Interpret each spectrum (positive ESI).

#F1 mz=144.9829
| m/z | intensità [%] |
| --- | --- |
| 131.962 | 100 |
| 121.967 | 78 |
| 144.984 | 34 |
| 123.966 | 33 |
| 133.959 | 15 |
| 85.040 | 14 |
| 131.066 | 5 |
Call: Likely inorganic or metal-containing ion. Eluted at 594 s.

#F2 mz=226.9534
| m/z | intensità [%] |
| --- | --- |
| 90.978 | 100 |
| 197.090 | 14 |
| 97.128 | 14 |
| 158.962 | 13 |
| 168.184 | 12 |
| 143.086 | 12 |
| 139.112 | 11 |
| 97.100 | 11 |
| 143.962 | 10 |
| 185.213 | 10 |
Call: Probably not a sample metabolite as such: salt cluster ion, C3HO4F3Na3+. This scan alone may not settle the call. Eluted at 594 s.

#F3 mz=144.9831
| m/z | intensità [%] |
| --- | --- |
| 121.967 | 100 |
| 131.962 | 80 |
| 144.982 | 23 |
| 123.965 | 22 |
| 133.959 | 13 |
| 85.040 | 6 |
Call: Likely inorganic or metal-containing ion. Eluted at 595 s.

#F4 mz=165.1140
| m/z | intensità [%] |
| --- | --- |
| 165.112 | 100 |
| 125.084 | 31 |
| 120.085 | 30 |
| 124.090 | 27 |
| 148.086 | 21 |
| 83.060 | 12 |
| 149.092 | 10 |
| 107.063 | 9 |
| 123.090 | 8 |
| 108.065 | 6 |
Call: Ion formula probably C8H13N4+. This scan alone may not settle the call. Eluted at 596 s.

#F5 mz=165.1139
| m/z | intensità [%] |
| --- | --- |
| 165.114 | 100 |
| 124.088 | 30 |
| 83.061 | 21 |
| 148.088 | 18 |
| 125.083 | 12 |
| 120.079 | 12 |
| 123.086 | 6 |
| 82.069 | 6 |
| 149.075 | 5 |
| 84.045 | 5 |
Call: Ion formula C8H13N4+; adduct and structure open. This scan alone may not settle the call. Eluted at 597 s.

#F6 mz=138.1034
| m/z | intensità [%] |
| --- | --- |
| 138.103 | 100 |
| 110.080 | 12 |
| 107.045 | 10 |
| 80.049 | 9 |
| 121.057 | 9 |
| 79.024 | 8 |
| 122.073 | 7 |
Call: Ion formula probably C7H12N3+. This scan alone may not settle the call. Eluted at 597 s.

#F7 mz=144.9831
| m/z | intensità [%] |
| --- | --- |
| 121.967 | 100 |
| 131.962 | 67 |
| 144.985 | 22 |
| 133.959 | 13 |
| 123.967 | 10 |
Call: Likely inorganic or metal-containing ion. Eluted at 597 s.

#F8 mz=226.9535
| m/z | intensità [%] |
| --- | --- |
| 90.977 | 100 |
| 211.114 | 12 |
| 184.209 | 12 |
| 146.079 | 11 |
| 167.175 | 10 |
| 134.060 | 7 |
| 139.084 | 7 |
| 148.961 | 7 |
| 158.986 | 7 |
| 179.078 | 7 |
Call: Probably not a sample metabolite as such: salt cluster ion, C3HO4F3Na3+. This scan alone may not settle the call. Eluted at 597 s.

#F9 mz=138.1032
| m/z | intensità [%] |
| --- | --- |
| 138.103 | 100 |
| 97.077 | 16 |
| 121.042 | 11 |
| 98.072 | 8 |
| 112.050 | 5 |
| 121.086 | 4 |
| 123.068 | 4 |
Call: Ion formula probably C7H12N3+. Eluted at 598 s.

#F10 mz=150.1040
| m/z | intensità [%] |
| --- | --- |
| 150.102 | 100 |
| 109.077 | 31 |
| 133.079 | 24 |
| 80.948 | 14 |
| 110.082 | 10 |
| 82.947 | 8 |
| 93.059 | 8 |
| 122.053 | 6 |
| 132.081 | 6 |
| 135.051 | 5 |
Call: Ion formula probably C8H12N3+. Eluted at 598 s.

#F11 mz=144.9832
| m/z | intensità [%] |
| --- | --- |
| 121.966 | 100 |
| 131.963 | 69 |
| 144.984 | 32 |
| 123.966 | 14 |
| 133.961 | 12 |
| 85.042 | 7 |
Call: Likely inorganic or metal-containing ion. Eluted at 598 s.

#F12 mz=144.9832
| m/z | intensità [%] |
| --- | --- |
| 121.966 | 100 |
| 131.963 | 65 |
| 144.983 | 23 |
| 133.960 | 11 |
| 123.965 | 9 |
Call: Likely inorganic or metal-containing ion. Eluted at 598 s.

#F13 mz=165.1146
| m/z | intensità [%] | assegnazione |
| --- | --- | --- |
| 165.114 | 100 | C8H13N4+ (precursor) |
| 148.087 | 60 | C8H10N3+ |
| 83.058 | 49 |  |
| 124.087 | 35 | C6H10N3+ |
| 107.061 | 22 | C6H7N2+ |
| 125.081 | 21 | C5H9N4+ |
| 120.083 | 19 |  |
| 147.096 | 17 |  |
| 84.060 | 10 |  |
| 106.065 | 9 | C7H8N+ |
Call: Ion formula probably C8H13N4+. This scan alone may not settle the call. Eluted at 598 s.

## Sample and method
Study organism: Homo sapiens
MS platform: maXis
Medium: tryptic soy broth
Setting: aerobic
Method: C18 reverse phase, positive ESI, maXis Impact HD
Extract: SPE, 100% methanol elution
Material: culture supernatant
Strain: Streptococcus cristatus F0329
Study: HMP cultures full set
